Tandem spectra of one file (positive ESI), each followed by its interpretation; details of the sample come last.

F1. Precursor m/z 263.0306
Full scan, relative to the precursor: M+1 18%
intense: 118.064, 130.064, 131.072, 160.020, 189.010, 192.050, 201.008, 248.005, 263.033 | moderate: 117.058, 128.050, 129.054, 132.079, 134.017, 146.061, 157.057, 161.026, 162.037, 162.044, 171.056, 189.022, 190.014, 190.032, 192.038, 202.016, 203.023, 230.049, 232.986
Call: Small ions: 128.050 C9H6N+. Candidate ion formulas, none certain: C12H11N2OS2+ 0.23. RT 47 s. Collision energy 20.

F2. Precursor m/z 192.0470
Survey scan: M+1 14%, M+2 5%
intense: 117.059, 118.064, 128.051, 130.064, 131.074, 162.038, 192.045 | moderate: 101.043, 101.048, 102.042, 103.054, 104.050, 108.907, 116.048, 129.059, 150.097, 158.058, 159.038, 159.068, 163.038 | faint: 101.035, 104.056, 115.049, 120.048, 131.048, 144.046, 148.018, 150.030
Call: Tentative composition C10H10NOS+. A better scan would help confirm this. RT 47 s. Collision energy 20.
Peaks:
- m/z 162.038 C9H8NS+ (loss of CH2O)
- m/z 144.046 C9H6NO+ (loss of CH4S)
- m/z 130.064 C9H8N+ (loss of CH2OS)
- m/z 128.051 C9H6N+ (loss of CH4OS)
- m/z 118.064 C8H8N+ (loss of C2H2OS)
- m/z 116.048 C8H6N+ (loss of C2H4OS)
- m/z 104.050 C7H6N+ (loss of C3H4OS)
- m/z 103.054 C8H7+ (loss of C2H3NOS)

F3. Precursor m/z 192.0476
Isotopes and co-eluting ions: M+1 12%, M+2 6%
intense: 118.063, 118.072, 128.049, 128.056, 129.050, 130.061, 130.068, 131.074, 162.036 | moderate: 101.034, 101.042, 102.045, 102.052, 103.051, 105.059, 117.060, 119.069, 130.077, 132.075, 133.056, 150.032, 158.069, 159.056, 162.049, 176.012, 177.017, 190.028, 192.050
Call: Tentative composition C10H10NOS+. A better scan would help confirm this. Some main peaks are unassigned, so the spectrum may be mixed. RT 48 s. Collision energy 20.

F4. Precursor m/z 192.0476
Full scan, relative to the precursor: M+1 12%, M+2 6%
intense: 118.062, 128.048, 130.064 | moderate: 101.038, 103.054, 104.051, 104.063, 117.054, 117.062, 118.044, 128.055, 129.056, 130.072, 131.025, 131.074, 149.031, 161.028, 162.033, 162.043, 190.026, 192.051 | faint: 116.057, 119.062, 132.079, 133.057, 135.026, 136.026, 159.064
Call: Tentative composition C10H10NOS+. RT 48 s. Collision energy 20.
Peaks:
- m/z 130.064 C9H8N+ (loss of CH2OS)
- m/z 128.048 C9H6N+ (loss of CH4OS)
- m/z 103.054 C8H7+ (loss of C2H3NOS)
- m/z 101.038 C8H5+ (loss of C2H5NOS)

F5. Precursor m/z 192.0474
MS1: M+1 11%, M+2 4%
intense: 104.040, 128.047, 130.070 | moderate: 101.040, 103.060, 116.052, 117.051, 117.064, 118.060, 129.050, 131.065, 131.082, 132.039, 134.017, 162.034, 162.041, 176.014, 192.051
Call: Tentative composition C10H10NOS+. A better scan would help confirm this. Some main peaks are unassigned, so the spectrum may be mixed. RT 48 s. Collision energy 20.

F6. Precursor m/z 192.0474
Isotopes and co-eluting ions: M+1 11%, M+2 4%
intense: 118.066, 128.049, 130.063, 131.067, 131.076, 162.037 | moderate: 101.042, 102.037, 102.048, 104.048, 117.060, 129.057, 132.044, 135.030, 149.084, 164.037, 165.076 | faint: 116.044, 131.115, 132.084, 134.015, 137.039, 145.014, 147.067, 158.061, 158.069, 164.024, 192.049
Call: Tentative composition C10H10NOS+. A better scan would help confirm this. RT 49 s. Collision energy 20.
Peaks:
- m/z 192.049 C10H10NOS+ (precursor)
- m/z 162.037 C9H8NS+ (loss of CH2O)
- m/z 132.044 C8H6NO+ (loss of C2H4S)
- m/z 128.049 C9H6N+ (loss of CH4OS)
- m/z 118.066 C8H8N+ (loss of C2H2OS)
- m/z 104.048 C7H6N+ (loss of C3H4OS)

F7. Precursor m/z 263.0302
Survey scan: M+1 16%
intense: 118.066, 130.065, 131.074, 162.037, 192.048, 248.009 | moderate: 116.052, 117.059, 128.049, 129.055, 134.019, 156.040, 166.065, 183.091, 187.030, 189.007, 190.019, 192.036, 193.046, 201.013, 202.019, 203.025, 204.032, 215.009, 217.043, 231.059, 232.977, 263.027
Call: Candidate ion formulas, none certain: C12H11N2OS2+ 0.20. RT 49 s. Collision energy 20.

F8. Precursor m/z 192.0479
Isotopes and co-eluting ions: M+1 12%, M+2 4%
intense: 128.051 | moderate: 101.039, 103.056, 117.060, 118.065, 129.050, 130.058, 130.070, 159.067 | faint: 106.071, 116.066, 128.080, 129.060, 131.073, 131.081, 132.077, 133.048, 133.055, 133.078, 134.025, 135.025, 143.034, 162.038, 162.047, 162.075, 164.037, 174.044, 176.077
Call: Tentative composition C10H10NOS+. RT 50 s. Collision energy 20.

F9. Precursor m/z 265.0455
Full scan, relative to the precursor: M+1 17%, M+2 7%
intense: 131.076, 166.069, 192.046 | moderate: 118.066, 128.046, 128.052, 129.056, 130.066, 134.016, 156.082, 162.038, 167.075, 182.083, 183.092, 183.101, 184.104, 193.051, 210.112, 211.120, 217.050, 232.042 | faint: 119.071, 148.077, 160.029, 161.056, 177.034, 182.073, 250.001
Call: Candidate ion formulas, none certain: C12H13N2OS2+ 0.55. The first would be C12H12N2OS2 as [M+H]+. Assuming C12H13N2OS2+: fragment formulas: 192.046 C10H10NOS+, 183.092 C12H11N2+, 166.069 C9H12NS+, 162.038 C9H8NS+, 156.082 C11H10N+, 148.077 C9H10NO+, 130.066 C9H8N+, 128.052 C6H10NS+, 118.066 C8H8N+. RT 50 s. Collision energy 20.

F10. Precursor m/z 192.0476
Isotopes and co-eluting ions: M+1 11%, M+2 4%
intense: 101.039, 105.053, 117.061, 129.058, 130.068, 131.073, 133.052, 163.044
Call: Tentative composition C10H10NOS+. A better scan would help confirm this. RT 50 s. Collision energy 20.
Peaks:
- m/z 101.039 C8H5+ (loss of C2H5NOS)

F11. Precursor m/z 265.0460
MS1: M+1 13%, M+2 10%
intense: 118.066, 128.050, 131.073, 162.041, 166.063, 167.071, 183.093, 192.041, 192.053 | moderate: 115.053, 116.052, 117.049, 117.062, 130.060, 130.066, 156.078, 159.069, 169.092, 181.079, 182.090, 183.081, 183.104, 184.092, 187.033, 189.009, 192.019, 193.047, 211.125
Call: Candidate ion formulas, none certain: C12H13N2OS2+ 0.82. The first would be C12H12N2OS2 as [M+H]+. Assuming C12H13N2OS2+: fragments: 187.033 C10H7N2S+, 183.093 C12H11N2+, 130.066 C9H8N+, 128.050 C9H6N+, 118.066 C8H8N+, 117.049 C4H9N2S+, 115.053 C9H7+. RT 51 s. Collision energy 20.

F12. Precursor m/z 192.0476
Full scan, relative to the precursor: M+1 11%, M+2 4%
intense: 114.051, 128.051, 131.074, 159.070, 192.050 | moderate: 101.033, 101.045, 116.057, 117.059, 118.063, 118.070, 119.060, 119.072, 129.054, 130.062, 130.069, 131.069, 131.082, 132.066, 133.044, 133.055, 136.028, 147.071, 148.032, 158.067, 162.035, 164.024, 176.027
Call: Tentative composition C10H10NOS+. RT 51 s. Collision energy 20.

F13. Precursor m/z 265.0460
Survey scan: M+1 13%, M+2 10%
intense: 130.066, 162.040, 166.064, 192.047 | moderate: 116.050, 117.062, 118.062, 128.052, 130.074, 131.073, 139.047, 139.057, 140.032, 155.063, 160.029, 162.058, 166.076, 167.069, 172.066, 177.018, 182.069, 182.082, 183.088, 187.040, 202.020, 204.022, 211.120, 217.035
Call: Candidate ion formulas, none certain: C12H13N2OS2+ 0.61. The first would be C12H12N2OS2 as [M+H]+. Assuming C12H13N2OS2+: fragments: 192.047 C10H10NOS+, 166.064 C12H8N+, 139.057 C8H11S+, 130.066 C9H8N+, 128.052 C6H10NS+, 116.050 C8H6N+. RT 51 s. Collision energy 20.

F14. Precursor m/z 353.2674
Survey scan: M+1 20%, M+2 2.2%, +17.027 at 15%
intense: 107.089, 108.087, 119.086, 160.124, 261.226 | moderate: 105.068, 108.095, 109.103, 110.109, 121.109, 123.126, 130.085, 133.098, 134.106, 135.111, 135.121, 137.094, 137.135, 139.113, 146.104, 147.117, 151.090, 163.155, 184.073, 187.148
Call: Tentative composition C21H37O4+. Some main peaks are unassigned, so the spectrum may be mixed. RT 118 s. Collision energy 20.

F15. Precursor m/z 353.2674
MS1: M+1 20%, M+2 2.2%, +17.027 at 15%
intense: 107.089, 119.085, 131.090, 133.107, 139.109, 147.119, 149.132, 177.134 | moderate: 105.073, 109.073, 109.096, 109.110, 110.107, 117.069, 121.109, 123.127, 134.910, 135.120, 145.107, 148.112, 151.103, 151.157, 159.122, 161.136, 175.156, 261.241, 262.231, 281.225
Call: Tentative composition C21H37O4+. Some main peaks are unassigned, so the spectrum may be mixed. RT 118 s. Collision energy 20.

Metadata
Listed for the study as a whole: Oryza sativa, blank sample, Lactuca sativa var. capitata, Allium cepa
Acquired on: Waters Xevo G2 Q-Tof
Sample metadata: organism: Eutrema japonicum; tissue: leaf, stem
Study: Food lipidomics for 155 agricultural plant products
